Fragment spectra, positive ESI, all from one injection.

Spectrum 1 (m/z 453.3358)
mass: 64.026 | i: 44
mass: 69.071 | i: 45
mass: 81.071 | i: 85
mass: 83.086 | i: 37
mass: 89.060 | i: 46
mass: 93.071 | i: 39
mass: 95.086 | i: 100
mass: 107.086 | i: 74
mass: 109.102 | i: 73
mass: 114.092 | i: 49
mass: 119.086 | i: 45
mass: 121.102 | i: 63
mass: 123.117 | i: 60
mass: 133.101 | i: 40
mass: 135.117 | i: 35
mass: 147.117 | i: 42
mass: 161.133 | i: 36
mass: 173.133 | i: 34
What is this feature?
Small ions: 173.133 C13H17+, 161.133 C12H17+, 147.117 C11H15+, 135.117 C10H15+, 123.117 C9H15+, 119.086 C9H11+, 114.092 C6H12NO+, 109.102 C8H13+, 107.086 C8H11+, 95.086 C7H11+, 93.071 C7H9+, 89.060 C4H9O2+, 83.086 C6H11+, 81.071 C6H9+. It comes off at 7.5 min.

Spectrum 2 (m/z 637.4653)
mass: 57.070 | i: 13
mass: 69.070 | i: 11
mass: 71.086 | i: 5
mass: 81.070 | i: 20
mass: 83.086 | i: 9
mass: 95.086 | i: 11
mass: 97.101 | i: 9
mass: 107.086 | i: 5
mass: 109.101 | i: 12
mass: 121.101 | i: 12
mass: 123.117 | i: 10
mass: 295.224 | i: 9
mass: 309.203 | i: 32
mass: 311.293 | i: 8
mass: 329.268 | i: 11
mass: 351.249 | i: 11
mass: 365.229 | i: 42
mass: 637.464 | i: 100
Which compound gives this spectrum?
Small ions: 123.117 C9H15+, 109.101 C8H13+, 107.086 C8H11+, 97.101 C7H13+, 95.086 C7H11+, 83.086 C6H11+, 81.070 C6H9+, 71.086 C5H11+, 69.070 C5H9+, 57.070 C4H9+. It comes off at 7.6 min.

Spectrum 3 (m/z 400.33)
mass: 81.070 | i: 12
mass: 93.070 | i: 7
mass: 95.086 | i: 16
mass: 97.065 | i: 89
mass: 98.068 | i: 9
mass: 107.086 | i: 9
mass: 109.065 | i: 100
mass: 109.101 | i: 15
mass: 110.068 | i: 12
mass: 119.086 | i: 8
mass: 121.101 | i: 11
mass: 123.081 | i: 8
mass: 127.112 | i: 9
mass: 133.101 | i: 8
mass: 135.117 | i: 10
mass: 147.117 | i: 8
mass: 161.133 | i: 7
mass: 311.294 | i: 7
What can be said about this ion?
Small ions: 161.133 C12H17+, 147.117 C11H15+, 135.117 C10H15+, 127.112 C8H15O+, 123.081 C8H11O+, 119.086 C9H11+, 109.101 C8H13+, 109.065 C7H9O+, 107.086 C8H11+, 97.065 C6H9O+, 95.086 C7H11+, 93.070 C7H9+, 81.070 C6H9+. It comes off at 7.5 min.

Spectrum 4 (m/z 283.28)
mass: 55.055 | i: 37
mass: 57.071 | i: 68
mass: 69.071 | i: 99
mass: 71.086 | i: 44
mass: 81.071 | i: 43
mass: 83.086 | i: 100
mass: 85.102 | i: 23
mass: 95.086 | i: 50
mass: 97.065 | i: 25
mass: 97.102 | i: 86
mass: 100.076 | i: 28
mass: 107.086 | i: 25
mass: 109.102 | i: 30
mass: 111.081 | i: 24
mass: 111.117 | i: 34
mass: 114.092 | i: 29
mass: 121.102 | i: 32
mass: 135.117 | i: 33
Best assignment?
Small ions: 83.086 C6H11+, 81.071 C6H9+, 71.086 C5H11+, 69.071 C5H9+. It comes off at 7.5 min.

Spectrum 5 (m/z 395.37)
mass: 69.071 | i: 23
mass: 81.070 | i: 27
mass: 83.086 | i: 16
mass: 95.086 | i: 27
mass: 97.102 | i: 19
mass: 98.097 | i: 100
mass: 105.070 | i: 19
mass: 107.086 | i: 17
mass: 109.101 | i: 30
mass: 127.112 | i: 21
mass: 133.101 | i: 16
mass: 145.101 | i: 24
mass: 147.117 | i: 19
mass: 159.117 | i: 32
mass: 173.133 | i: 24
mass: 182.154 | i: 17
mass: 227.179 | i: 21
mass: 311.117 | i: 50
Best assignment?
Small ions: 173.133 C13H17+, 159.117 C12H15+, 147.117 C11H15+, 145.101 C11H13+, 127.112 C8H15O+, 109.101 C8H13+, 107.086 C8H11+, 105.070 C8H9+, 98.097 C6H12N+, 97.102 C7H13+, 95.086 C7H11+, 83.086 C6H11+, 81.070 C6H9+, 69.071 C5H9+. It comes off at 7.4 min.

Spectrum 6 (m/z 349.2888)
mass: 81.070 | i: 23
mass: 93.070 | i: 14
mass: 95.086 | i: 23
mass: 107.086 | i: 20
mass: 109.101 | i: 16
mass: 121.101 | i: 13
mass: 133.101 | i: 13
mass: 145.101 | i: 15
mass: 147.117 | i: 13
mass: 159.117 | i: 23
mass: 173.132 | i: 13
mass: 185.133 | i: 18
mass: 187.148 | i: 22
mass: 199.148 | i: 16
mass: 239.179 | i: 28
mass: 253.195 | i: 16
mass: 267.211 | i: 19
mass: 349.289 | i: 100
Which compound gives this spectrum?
Small ions: 173.132 C13H17+, 159.117 C12H15+, 147.117 C11H15+, 145.101 C11H13+, 109.101 C8H13+, 107.086 C8H11+, 95.086 C7H11+, 93.070 C7H9+, 81.070 C6H9+. It comes off at 7.6 min.

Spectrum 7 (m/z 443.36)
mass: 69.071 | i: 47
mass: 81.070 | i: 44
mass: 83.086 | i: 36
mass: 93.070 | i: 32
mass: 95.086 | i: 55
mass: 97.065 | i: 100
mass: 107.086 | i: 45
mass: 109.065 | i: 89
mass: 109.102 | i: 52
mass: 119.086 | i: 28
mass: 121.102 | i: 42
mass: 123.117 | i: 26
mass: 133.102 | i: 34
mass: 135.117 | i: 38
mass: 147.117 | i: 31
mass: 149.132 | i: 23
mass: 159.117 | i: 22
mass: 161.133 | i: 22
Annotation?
Small ions: 161.133 C12H17+, 159.117 C12H15+, 149.132 C11H17+, 147.117 C11H15+, 135.117 C10H15+, 123.117 C9H15+, 119.086 C9H11+, 109.102 C8H13+, 109.065 C7H9O+, 107.086 C8H11+, 97.065 C6H9O+, 95.086 C7H11+, 93.070 C7H9+, 83.086 C6H11+, 81.070 C6H9+, 69.071 C5H9+. It comes off at 7.4 min.

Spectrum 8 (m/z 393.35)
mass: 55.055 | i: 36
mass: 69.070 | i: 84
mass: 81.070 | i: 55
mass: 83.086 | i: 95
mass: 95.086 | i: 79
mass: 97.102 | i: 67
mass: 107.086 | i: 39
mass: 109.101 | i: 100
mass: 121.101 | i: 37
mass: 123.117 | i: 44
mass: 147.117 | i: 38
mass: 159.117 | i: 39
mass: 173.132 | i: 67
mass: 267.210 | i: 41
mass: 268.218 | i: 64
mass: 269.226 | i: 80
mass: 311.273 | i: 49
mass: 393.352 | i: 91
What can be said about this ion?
Small ions: 173.132 C13H17+, 159.117 C12H15+, 147.117 C11H15+, 123.117 C9H15+, 109.101 C8H13+, 107.086 C8H11+, 97.102 C7H13+, 95.086 C7H11+, 83.086 C6H11+, 81.070 C6H9+, 69.070 C5H9+, 55.055 C4H7+. It comes off at 7.4 min.

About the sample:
Source: Euphorbiaceae
Acquired on: Q-Exactive Plus
Preparation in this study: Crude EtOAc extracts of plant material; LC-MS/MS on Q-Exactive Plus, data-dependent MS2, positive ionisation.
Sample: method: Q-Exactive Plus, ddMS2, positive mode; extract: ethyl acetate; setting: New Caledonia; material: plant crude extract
Project: New Caledonian Euphorbiaceae part2
